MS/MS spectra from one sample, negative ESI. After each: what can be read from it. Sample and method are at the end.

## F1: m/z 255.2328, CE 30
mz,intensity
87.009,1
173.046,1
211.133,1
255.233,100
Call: Composition C16H31O2-; not identified further. This scan alone may not settle the call. tR 1 s.

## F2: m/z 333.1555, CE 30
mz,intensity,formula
59.014,100,C2H3O2-
87.009,39,C3H3O3-
216.145,25,
333.153,40,C15H25O8- precursor
Call: Best ion formula, uncertain: C15H25O8-. tR 2 s.

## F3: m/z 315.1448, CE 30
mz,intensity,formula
50.904,20,
59.014,100,C2H3O2-
87.009,26,C3H3O3-
127.116,19,
250.092,26,
315.145,26,C15H23O7- precursor
Call: Best ion formula, uncertain: C15H23O7-. tR 2 s.

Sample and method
Source: Caenorhabditis elegans
Mass spectrometer: Thermo Orbitrap ID-X Tribrid
Study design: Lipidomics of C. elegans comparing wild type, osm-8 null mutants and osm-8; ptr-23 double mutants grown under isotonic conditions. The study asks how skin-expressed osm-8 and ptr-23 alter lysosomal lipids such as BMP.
Method: negative mode lipidomics, C18
Material: whole worms (day 1 adults)
Medium: NGM plates with OP50, 51 mM NaCl
Time: day 1 adult
Genotype: wild type
Study: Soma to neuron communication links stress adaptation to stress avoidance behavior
